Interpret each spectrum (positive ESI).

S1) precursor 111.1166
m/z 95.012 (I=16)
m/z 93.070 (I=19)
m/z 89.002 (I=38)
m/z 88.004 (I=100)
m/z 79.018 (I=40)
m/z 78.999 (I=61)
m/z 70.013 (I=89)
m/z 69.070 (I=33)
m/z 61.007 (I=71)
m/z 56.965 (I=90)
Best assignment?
Precursor loses C3H6 to 69.070. Tentative composition C8H15+. Possibly formed in the source. Much of the strong signal is not assigned to this ion. Elutes at 329 s.

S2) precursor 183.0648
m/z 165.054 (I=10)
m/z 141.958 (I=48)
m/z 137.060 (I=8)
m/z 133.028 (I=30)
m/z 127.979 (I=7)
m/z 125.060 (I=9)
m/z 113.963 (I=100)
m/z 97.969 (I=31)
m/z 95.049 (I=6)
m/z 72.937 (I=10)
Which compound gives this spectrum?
Precursor loses H2O to 165.054. Ion C9H11O4+, likely [M+H]+ of C9H10O4; structure open. Much of the strong signal is not assigned to this ion. Elutes at 329 s.

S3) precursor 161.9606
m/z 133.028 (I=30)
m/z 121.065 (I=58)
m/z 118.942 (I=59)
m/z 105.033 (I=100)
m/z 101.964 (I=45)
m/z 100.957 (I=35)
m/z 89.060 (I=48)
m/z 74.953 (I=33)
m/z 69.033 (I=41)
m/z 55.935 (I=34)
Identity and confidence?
No formula scored well. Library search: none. Elutes at 330 s.

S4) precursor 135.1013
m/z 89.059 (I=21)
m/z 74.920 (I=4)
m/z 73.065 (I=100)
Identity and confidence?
Precursor loses C2H6O to 89.059. Peaks explained: 89.059 C4H9O2+, 73.065 C4H9O+. [M+H]+ of C6H14O3, probably 2-(2-Ethoxyethoxy)ethanol, CCOCCOCCO. Elutes at 330 s.
Chance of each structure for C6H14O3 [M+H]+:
  2-(2-Ethoxyethoxy)ethanol, CCOCCOCCO 0.80
  something else 0.20

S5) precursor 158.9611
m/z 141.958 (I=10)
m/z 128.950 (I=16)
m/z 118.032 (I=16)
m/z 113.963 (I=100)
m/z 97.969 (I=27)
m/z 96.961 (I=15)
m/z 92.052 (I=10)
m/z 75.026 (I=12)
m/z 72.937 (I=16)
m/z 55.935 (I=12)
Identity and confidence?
Reads as inorganic or metal-containing ion. Elutes at 330 s.

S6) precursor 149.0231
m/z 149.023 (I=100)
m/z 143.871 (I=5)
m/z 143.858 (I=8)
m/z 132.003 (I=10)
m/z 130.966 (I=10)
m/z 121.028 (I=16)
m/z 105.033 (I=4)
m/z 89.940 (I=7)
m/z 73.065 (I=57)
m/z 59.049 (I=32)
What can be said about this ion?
Precursor loses CO to 121.028. Tentative composition C8H5O3+. Another ion of the same compound would help confirm this. Elutes at 331 s.

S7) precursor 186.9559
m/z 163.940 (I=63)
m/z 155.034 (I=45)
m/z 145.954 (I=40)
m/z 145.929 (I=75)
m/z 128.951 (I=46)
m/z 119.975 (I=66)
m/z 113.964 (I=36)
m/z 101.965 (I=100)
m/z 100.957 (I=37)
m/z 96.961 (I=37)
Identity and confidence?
Reads as inorganic or metal-containing ion. Elutes at 331 s.

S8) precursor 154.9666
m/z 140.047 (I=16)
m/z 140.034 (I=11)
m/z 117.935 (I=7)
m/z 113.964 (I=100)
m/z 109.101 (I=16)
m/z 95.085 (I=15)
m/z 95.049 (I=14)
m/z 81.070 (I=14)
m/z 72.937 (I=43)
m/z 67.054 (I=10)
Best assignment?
Reads as inorganic or metal-containing ion. Elutes at 331 s.

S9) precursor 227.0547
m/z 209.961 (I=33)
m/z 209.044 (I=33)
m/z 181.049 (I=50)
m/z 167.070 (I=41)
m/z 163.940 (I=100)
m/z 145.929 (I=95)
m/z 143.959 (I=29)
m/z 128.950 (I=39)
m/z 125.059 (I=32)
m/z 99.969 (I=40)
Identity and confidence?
Precursor loses H2O to 209.044, CH2O2 to 181.049. Ion C10H11O6+, likely [M+H]+ of C10H10O6; structure open. Much of the strong signal is not assigned to this ion. Elutes at 332 s.

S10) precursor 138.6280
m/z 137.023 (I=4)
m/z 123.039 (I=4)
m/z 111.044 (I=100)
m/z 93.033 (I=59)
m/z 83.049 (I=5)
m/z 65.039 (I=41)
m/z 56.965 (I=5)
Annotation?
No formula scored well. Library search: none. Elutes at 333 s.

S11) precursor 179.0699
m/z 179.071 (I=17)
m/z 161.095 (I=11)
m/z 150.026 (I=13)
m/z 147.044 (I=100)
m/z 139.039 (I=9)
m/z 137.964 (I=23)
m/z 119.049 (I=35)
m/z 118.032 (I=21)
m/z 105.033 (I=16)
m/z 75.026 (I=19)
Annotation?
Precursor loses CH4O to 147.044, C2H4O2 to 119.049. Ion C10H11O3+, likely [M+H]+ of C10H10O3; structure open. Elutes at 334 s.

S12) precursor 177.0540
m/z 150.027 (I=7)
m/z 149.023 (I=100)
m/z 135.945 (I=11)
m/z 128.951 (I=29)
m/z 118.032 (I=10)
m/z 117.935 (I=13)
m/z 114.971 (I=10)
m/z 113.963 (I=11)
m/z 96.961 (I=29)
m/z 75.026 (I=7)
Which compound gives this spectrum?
Precursor loses C2H4 to 149.023. Tentatively Monoethyl phthalate, CCOC(=O)c1ccccc1C(=O)O (C10H10O4, [M+H-H2O]+). Much of the strong signal is not assigned to this ion. Elutes at 335 s.

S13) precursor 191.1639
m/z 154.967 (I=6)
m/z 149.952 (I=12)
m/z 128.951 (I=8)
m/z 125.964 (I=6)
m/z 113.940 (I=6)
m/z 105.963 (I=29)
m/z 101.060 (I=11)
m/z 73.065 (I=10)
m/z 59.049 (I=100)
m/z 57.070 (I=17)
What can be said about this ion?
Peaks explained: 59.049 C3H7O+, 57.070 C4H9+. Ion C10H23O3+, likely [M+H]+ of C10H22O3; structure open. Elutes at 335 s.
Chance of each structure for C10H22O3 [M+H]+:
  1-(1-butoxypropan-2-yloxy)propan-2-ol, CCCCOCC(C)OCC(C)O 0.18
  2-(2-butoxypropoxy)propan-1-ol, CCCCOC(C)COC(C)CO 0.05
  something else 0.77

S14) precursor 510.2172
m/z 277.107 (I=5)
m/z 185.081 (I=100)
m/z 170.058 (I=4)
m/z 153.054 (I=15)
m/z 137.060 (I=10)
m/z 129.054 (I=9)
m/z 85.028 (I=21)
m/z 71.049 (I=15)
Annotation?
[M+NH4]+ of C21H32O13; a weak lead is COc1cc(OC2OC(CO)C(O)C(O)C2OC2OC(C)C(O)C(O)C2O)cc(OC)c1OC or something close to it. Elutes at 336 s.

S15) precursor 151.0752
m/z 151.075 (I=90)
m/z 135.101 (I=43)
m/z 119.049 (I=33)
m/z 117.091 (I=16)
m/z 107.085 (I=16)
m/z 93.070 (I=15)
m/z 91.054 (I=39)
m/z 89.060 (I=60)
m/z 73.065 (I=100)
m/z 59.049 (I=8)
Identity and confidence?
Precursor loses CH4O to 119.049, CO2 to 107.085, C2H4O2 to 91.054. Fragment formulas: 119.049 C8H7O+, 107.085 C8H11+, 91.054 C7H7+. Composition C9H11O2+; not identified further. Elutes at 337 s.

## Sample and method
Listed for the study as a whole: Aspergillaceae sp., Meruliaceae sp.
Mass spectrometer: Q Exactive Plus
Run details: extract: 50/50 methanol/water; material: unwetted wood shavings
Project: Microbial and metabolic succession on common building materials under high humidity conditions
